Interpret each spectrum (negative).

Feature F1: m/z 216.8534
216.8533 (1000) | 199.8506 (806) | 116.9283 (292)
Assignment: Likely inorganic or metal-containing ion. tR 5.2 min. CE 30.

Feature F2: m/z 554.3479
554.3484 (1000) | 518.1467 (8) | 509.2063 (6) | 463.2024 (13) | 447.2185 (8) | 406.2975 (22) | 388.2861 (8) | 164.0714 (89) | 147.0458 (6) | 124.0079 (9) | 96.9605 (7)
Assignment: Likely Phe-CA, CC(CCC(=O)NC(Cc1ccccc1)C(=O)O)C1CCC2C3C(O)CC4CC(O)CCC4(C)C3CC(O)C12C or a close isomer (C33H49NO6, [M-H]-). Class: Steroids and steroid derivatives. tR 5.2 min. CE 30.
Peak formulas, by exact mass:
554.3484 = C33H48NO6- precursor
388.2861 = C24H38NO3-
164.0714 = C9H10NO2-
147.0458 = C9H7O2-

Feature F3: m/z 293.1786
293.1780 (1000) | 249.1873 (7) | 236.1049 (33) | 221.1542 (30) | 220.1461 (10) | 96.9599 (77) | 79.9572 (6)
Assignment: Tentatively Myristyl sulfate, CCCCCCCCCCCCCCOS(=O)(=O)O or a related isomer (C14H30O4S, [M-H]-). Class: Organic sulfuric acids and derivatives. tR 5.2 min. CE 30.
Candidates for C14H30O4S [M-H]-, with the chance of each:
Myristyl sulfate, CCCCCCCCCCCCCCOS(=O)(=O)O: 0.51
sodium-tetradecyl-sulfate, CCCCC(CC)CCC(CC(C)C)OS(=O)(=O)O: 0.11
something else: 0.38
Peak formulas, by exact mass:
293.1780 = C14H29O4S- precursor
221.1542 = C14H21O2-
96.9599 = HO4S-

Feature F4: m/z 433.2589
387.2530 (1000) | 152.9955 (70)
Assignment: Tentative composition C25H37O6-. Another ion of the same compound would help confirm this. tR 5.2 min. CE 30.
Peak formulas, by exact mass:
387.2530 = C24H35O4-

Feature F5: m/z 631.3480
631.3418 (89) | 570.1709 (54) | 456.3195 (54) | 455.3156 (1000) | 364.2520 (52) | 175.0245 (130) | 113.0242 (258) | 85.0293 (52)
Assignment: Likely formula C35H52O10 ([M-H]-, ion C35H51O10-). tR 5.2 min. CE 30.
Peak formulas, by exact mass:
631.3418 = C35H51O10- precursor
455.3156 = C29H43O4-
175.0245 = C6H7O6-
113.0242 = C5H5O3-
85.0293 = C4H5O2-

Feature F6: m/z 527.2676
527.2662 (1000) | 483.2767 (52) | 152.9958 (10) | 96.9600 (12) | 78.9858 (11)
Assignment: Tentative composition C27H43O8S-. Class: Steroids and steroid derivatives. tR 5.2 min. CE 30.
Peak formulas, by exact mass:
527.2662 = C27H43O8S- precursor
483.2767 = C26H43O6S-
96.9600 = HO4S-
78.9858 = CH3O2S-

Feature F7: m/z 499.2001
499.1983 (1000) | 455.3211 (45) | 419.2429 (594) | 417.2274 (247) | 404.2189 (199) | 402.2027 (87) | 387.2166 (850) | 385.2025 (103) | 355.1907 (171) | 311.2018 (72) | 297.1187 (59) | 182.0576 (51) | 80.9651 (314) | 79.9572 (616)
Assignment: Likely formula C24H36O9S ([M-H]-, ion C24H35O9S-). The spectrum may be mixed. tR 5.2 min. CE 30.
Peak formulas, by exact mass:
499.1983 = C24H35O9S- precursor
419.2429 = C24H35O6-
417.2274 = C24H33O6-
404.2189 = C23H32O6-•
387.2166 = C23H31O5-
355.1907 = C22H27O4-
311.2018 = C21H27O2-
297.1187 = C11H21O9-
80.9651 = HO3S-

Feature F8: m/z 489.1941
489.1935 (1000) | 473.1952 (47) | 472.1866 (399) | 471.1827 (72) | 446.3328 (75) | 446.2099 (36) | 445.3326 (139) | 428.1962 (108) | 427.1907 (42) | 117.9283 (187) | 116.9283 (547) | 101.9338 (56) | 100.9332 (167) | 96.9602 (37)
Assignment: Mass differences fit H2O to 471.1827. No formula scored well. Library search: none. tR 5.2 min. CE 30.

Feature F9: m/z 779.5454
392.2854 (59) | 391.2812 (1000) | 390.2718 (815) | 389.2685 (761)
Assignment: The ion is C48H75O8-. Much of the strong signal is not assigned to this ion. tR 5.2 min. CE 30.

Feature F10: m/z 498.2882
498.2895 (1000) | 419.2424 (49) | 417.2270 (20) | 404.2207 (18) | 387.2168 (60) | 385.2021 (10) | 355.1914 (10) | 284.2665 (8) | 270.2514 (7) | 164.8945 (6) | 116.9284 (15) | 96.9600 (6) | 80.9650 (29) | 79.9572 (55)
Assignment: Tentative composition C26H44NO6S-. This scan alone may not settle the call. tR 5.2 min. CE 30.
Peak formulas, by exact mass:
498.2895 = C26H44NO6S- precursor
419.2424 = C24H35O6-
387.2168 = C23H31O5-
96.9600 = HO4S-
80.9650 = HO3S-

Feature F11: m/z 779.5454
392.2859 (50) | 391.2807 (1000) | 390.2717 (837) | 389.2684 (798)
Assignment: The ion is C48H75O8-. Much of the strong signal is not assigned to this ion. tR 5.2 min. CE 30.

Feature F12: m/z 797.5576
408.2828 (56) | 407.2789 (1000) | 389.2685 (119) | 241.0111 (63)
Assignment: Likely formula C48H78O9 ([M-H]-, ion C48H77O9-). Class: Steroids and steroid derivatives. tR 5.2 min. CE 30.
Peak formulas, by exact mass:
407.2789 = C24H39O5-
389.2685 = C24H37O4-

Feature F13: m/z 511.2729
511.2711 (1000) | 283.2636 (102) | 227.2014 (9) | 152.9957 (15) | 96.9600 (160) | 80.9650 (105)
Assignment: Tentative formulas, best first: C27H43O7S- (score 0.13, explains 81%). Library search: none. tR 5.2 min. CE 30.

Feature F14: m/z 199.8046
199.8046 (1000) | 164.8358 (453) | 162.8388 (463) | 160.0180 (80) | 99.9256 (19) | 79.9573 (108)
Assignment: Likely inorganic or metal-containing ion. tR 5.3 min. CE 30.

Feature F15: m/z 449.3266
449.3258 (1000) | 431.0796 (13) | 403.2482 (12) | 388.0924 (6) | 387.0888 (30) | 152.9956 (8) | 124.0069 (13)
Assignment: The ion is C27H45O5-. This scan alone may not settle the call. tR 5.3 min. CE 30.

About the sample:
Organism or sample type: Mus musculus
MS platform: Thermo Orbitrap Exploris 120
Strain: C57BL/6J
Time: 8 weeks
Treatment: saline control (gavage)
Extract: 80% methanol-water
Material: ileal contents
Dose: 0 mg/kg
Project: High fluoride exposure disrupts the intestinal microbiota and induces intestinal barrier damage
Repository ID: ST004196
